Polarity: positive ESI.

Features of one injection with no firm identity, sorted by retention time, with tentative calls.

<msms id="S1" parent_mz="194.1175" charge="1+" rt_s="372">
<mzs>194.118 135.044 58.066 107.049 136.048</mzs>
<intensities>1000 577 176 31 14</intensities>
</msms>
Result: Tentatively (4-carboxyphenyl)methyl-trimethylazanium, C[N+](C)(C)Cc1ccc(C(=O)O)cc1 (C11H16NO2, [M]+).
Peaks:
194.118 = C11H16NO2+ precursor
135.044 = C8H7O2+ loss of C3H9N
107.049 = C7H7O+ loss of C4H9NO
58.066 = C3H8N+
Ranked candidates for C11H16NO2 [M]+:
(4-carboxyphenyl)methyl-trimethylazanium, C[N+](C)(C)Cc1ccc(C(=O)O)cc1 (0.58)
(3-carboxyphenyl)methyl-trimethylazanium, C[N+](C)(C)Cc1cccc(C(=O)O)c1 (0.06)
something else (0.36)

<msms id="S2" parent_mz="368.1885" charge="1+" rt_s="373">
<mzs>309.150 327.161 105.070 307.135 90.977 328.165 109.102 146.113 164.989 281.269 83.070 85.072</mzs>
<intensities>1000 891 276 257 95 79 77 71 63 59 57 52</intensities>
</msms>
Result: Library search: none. No formula scored well. Small ions: 109.102 C8H13+, 105.070 C8H9+.

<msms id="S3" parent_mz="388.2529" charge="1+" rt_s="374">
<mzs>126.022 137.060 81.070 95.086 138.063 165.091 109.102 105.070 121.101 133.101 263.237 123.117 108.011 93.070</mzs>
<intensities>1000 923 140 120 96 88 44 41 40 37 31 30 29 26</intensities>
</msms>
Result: Tentatively the lipid FA 18:2 amide of taurine (C20H37NO4S, [M+H]+). A better scan would help confirm this.
Peaks:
165.091 = C10H13O2+
137.060 = C8H9O2+
126.022 = C2H8NO3S+
121.101 = C9H13+
109.102 = C8H13+
105.070 = C8H9+
95.086 = C7H11+
81.070 = C6H9+

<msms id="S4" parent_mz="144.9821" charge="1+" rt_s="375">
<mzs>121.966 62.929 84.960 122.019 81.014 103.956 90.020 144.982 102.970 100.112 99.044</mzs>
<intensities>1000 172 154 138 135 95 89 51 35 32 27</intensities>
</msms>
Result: Likely inorganic or metal-containing ion.

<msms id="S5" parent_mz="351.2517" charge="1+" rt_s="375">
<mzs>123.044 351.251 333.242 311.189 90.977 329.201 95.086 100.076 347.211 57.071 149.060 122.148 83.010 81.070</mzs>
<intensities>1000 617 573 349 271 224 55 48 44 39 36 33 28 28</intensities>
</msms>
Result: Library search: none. No formula scored well. Losses from the precursor: H2O to 333.242. Small ions: 123.044 C7H7O2+, 95.086 C7H11+.

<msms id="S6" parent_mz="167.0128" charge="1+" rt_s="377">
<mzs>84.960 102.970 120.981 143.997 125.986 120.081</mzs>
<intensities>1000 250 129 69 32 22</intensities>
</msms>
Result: Likely inorganic or metal-containing ion.

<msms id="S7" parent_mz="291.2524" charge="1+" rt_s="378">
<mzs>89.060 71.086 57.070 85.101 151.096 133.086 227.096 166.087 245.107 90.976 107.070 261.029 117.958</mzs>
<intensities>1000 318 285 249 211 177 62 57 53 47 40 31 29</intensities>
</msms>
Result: Likely 2-[2-(2-decoxyethoxy)ethoxy]ethanol, CCCCCCCCCCOCCOCCOCCO or a close isomer (C16H34O4, [M+H]+). Likely class: Organooxygen compounds.
Peaks:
151.096 = C6H15O4+
85.101 = C6H13+
71.086 = C5H11+
57.070 = C4H9+
Ranked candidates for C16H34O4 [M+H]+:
2-[2-(2-decoxyethoxy)ethoxy]ethanol, CCCCCCCCCCOCCOCCOCCO (0.73)
something else (0.27)

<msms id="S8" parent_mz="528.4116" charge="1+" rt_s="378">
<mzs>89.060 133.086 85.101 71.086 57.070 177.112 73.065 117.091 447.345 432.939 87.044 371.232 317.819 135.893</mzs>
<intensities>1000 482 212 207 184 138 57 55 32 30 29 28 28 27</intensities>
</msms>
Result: Likely CCCCCCCCCCOCCOCCOCCOCCOCCOCCOCCOCCO or a close isomer (C26H54O9, [M+NH4]+). Likely class: Organooxygen compounds.
Peaks:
177.112 = C8H17O4+
133.086 = C6H13O3+
117.091 = C6H13O2+
89.060 = C4H9O2+
85.101 = C6H13+
73.065 = C4H9O+
71.086 = C5H11+
57.070 = C4H9+
Ranked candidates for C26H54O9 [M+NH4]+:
CCCCCCCCCCOCCOCCOCCOCCOCCOCCOCCOCCO (0.71)
something else (0.29)

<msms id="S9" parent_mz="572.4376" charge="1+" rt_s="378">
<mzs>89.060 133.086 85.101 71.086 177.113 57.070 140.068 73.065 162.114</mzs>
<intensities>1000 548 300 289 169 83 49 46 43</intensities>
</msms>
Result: Tentatively CCCCCCCCCCOCCOCCOCCOCCOCCOCCOCCOCCOCCO or a related isomer (C28H58O10, [M+NH4]+). Likely class: Organooxygen compounds.
Peaks:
177.113 = C8H17O4+
133.086 = C6H13O3+
89.060 = C4H9O2+
85.101 = C6H13+
73.065 = C4H9O+
71.086 = C5H11+
57.070 = C4H9+
Ranked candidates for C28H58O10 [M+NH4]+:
CCCCCCCCCCOCCOCCOCCOCCOCCOCCOCCOCCOCCO (0.53)
CC(C)CCCCCCCOCCOCCOCCOCCOCCOCCOCCOCCOCCO (0.04)
something else (0.43)

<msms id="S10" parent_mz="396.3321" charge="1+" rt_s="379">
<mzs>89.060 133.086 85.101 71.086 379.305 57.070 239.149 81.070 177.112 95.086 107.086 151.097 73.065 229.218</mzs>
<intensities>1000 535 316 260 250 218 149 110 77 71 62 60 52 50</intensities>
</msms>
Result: Tentatively 2-[2-[2-[2-(2-decoxyethoxy)ethoxy]ethoxy]ethoxy]ethanol, CCCCCCCCCCOCCOCCOCCOCCOCCO or a related isomer (C20H42O6, [M+NH4]+). Likely class: Organooxygen compounds.
Peaks:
379.305 = C20H43O6+ loss of NH3
239.149 = C10H23O6+
177.112 = C8H17O4+
151.097 = C6H15O4+
133.086 = C6H13O3+
107.086 = C8H11+
95.086 = C7H11+
89.060 = C4H9O2+
85.101 = C6H13+
81.070 = C6H9+
73.065 = C4H9O+
71.086 = C5H11+
57.070 = C4H9+
Ranked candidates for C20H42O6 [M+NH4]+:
2-[2-[2-[2-(2-decoxyethoxy)ethoxy]ethoxy]ethoxy]ethanol, CCCCCCCCCCOCCOCCOCCOCCOCCO (0.51)
CCCCC(C)CCCCOCCOCCOCCOCCOCCO (0.06)
CCCCCCC(C)CCOCCOCCOCCOCCOCCO (0.05)
CC(C)CCCCCCCOCCOCCOCCOCCOCCO (0.04)
CCCCCC(C)CCCOCCOCCOCCOCCOCCO (0.04)
something else (0.30)

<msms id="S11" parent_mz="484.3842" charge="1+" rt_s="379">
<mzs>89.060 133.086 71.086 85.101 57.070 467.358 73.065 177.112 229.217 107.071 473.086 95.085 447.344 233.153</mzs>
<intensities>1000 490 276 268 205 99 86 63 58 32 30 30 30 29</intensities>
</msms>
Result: Tentatively CCCCCCCCCCOCCOCCOCCOCCOCCOCCOCCO or a related isomer (C24H50O8, [M+NH4]+). Likely class: Organooxygen compounds.
Peaks:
467.358 = C24H51O8+ loss of NH3
229.217 = C14H29O2+
177.112 = C8H17O4+
133.086 = C6H13O3+
89.060 = C4H9O2+
85.101 = C6H13+
73.065 = C4H9O+
71.086 = C5H11+
57.070 = C4H9+
Ranked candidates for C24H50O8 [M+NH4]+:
CCCCCCCCCCOCCOCCOCCOCCOCCOCCOCCO (0.66)
something else (0.34)

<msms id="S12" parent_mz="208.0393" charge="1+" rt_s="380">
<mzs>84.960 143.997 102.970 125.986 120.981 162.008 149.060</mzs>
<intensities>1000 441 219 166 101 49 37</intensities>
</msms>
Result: Likely calcium adduct ion: CaC7H10N3O2+.

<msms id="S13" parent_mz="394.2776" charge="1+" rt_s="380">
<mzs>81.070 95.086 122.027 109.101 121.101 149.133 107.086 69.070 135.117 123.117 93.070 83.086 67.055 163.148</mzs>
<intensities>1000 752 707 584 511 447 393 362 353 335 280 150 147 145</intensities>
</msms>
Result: Tentatively S-geranylgeranyl-cysteine, CC(C)=CCCC(C)=CCCC(C)=CCCC(C)=CCSCC(N)C(=O)O (C23H39NO2S, [M+H]+). Likely class: Prenol lipids.
Peaks:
163.148 = C12H19+
149.133 = C11H17+
135.117 = C10H15+
123.117 = C9H15+
122.027 = C3H8NO2S+
121.101 = C9H13+
109.101 = C8H13+
107.086 = C8H11+
95.086 = C7H11+
93.070 = C7H9+
83.086 = C6H11+
81.070 = C6H9+
69.070 = C5H9+
67.055 = C5H7+
Ranked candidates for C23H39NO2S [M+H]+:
S-geranylgeranyl-cysteine, CC(C)=CCCC(C)=CCCC(C)=CCCC(C)=CCSCC(N)C(=O)O (0.59)
CC(C)=CCCC(C)=CCC(C=C(C)CCC=C(C)C)SCC(N)C(=O)O (0.06)
CC(C)=CCCC(C)=CCCC(C)=CCCC(C)=CCNC(CS)C(=O)O (0.05)
CC(C)=CCCC(C)=CCCC(C)=CCCC(C)=CCOC(=O)C(N)CS (0.03)
something else (0.27)

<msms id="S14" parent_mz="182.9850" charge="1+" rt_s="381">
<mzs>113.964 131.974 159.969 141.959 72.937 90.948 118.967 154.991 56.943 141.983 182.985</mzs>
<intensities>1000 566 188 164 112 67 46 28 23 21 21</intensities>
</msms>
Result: Likely inorganic or metal-containing ion.

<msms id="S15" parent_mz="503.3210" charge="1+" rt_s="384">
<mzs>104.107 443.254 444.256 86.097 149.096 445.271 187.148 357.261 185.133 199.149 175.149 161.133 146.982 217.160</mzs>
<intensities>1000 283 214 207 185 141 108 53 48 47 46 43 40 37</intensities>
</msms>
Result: Tentative composition C23H49N2NaO6P+. Another ion of the same compound would help confirm this.
Peaks:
445.271 = C21H43NaO6P+ loss of C2H6N2
443.254 = C21H41NaO6P+ loss of C2H8N2
199.149 = C15H19+
187.148 = C14H19+
185.133 = C14H17+
175.149 = C13H19+
161.133 = C12H17+
149.096 = C10H13O+
146.982 = C2H5NaO4P+
104.107 = C5H14NO+
86.097 = C5H12N+

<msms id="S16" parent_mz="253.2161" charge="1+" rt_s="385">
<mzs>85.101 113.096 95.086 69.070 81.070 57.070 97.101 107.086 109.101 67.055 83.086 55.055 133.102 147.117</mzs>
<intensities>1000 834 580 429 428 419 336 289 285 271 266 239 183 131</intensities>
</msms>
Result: Tentatively 10-keto palmitic acid, CCCCCCC(=O)CCCCCCCCC(=O)O (C16H30O3, [M+H-H2O]+). Likely class: Fatty Acyls.
Peaks:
133.102 = C10H13+
113.096 = C7H13O+
109.101 = C8H13+
107.086 = C8H11+
97.101 = C7H13+
95.086 = C7H11+
85.101 = C6H13+
83.086 = C6H11+
81.070 = C6H9+
69.070 = C5H9+
67.055 = C5H7+
57.070 = C4H9+
55.055 = C4H7+
Ranked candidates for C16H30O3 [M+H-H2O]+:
10-keto palmitic acid, CCCCCCC(=O)CCCCCCCCC(=O)O (0.58)
something else (0.42)

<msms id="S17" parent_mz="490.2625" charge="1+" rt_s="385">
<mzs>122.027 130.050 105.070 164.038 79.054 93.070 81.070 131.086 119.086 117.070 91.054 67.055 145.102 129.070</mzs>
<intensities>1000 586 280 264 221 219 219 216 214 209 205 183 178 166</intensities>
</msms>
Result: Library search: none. Ranked ion formulas (unconfirmed): C27H40NO5S+ (100% of fragment height). Under C27H40NO5S+: peaks explained: 164.038 C5H10NO3S+, 145.102 C11H13+, 131.086 C10H11+, 130.050 C5H8NO3+, 129.070 C10H9+, 122.027 C3H8NO2S+, 119.086 C9H11+, 117.070 C9H9+, 105.070 C8H9+, 93.070 C7H9+, 91.054 C7H7+, 81.070 C6H9+, 79.054 C6H7+, 67.055 C5H7+.

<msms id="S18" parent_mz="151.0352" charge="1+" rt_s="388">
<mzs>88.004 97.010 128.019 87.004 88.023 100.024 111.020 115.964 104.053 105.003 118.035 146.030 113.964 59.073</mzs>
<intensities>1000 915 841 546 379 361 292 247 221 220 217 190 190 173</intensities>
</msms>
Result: Likely magnesium adduct ion: MgC5H7N2O2+.

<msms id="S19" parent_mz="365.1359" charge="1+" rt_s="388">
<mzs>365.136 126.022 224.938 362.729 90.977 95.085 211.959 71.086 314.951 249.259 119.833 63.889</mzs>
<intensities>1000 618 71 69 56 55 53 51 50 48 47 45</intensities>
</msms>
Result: Tentative composition C20H22NaO5+. A better scan would help confirm this.

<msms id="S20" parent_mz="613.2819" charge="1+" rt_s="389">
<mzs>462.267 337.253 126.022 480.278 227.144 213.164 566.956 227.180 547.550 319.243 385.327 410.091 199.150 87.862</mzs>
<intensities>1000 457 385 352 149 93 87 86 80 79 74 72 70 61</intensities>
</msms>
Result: Tentatively 3-Sulfocholyltaurine, CC(CCC(=O)NCCS(=O)(=O)O)C1CCC2C3C(O)CC4CC(OS(=O)(=O)O)CCC4(C)C3CC(O)C12C or a related isomer (C26H45NO10S2, [M+NH4]+).
Peaks:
227.180 = C17H23+
227.144 = C16H19O+
213.164 = C16H21+
126.022 = C2H8NO3S+
Ranked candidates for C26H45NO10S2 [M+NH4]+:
3-Sulfocholyltaurine, CC(CCC(=O)NCCS(=O)(=O)O)C1CCC2C3C(O)CC4CC(OS(=O)(=O)O)CCC4(C)C3CC(O)C12C (0.28)
CC(CCC(=O)NCCS(=O)(=O)O)C1CCC2C3C(OS(=O)(=O)O)CC4CC(O)CCC4(C)C3CC(O)C12C (0.14)
CC(CCC(=O)NCCS(=O)(=O)O)C1CCC2C3C(O)CC4CC(O)CCC4(C)C3CC(OS(=O)(=O)O)C12C (in silico) (0.03)
something else (0.55)

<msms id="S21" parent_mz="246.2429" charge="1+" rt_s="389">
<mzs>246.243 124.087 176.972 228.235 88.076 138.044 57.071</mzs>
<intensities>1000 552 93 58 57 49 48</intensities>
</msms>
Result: Tentative composition C14H32NO2+.

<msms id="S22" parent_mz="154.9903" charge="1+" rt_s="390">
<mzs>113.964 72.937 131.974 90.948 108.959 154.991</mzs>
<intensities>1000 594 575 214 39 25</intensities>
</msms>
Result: Likely inorganic or metal-containing ion.

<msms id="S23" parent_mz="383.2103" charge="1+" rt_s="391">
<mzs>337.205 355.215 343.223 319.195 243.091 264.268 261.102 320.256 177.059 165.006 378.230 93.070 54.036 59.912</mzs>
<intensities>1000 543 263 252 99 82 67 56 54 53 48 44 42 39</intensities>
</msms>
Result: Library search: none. Ranked ion formulas (unconfirmed): C17H35O7S+ (58% of fragment height); C17H37O5P2+ (68% of fragment height). Losses from the precursor: CO to 355.215, CH2O2 to 337.205, CH2O2 + H2O to 319.195.

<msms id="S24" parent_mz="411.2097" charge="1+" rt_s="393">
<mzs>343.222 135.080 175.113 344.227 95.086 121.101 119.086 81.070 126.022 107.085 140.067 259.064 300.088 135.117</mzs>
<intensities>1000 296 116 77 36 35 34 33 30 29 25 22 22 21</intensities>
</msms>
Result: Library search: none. No formula scored well. Small ions: 135.080 C9H11O+.

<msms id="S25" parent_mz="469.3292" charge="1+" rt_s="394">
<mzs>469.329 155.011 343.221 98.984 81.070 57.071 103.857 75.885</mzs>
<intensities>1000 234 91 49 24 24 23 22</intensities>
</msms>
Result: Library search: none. No formula scored well. Small ions: 81.070 C6H9+, 57.071 C4H9+.

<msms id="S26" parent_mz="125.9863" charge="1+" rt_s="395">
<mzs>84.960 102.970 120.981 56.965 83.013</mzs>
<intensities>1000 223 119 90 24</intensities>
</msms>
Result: Likely calcium adduct ion: CaC3H4NO2+.

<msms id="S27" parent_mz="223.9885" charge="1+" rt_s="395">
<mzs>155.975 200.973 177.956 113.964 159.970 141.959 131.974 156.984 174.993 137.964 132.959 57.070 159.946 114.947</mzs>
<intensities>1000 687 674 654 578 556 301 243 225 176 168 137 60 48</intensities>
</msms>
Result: Likely inorganic or metal-containing ion.

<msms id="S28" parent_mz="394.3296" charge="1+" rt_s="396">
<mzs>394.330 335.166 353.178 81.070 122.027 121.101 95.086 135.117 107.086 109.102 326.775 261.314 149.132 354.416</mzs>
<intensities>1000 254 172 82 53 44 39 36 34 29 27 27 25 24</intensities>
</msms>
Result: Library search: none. No formula scored well. Small ions: 149.132 C11H17+, 135.117 C10H15+, 121.101 C9H13+, 109.102 C8H13+, 107.086 C8H11+, 95.086 C7H11+, 81.070 C6H9+.

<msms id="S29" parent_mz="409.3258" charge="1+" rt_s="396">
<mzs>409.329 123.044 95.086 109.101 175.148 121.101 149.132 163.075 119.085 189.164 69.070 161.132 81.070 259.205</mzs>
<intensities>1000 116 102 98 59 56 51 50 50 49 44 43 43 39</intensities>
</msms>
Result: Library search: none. No formula scored well. Small ions: 161.132 C12H17+, 149.132 C11H17+, 121.101 C9H13+, 119.085 C9H11+, 109.101 C8H13+, 95.086 C7H11+, 81.070 C6H9+, 69.070 C5H9+.
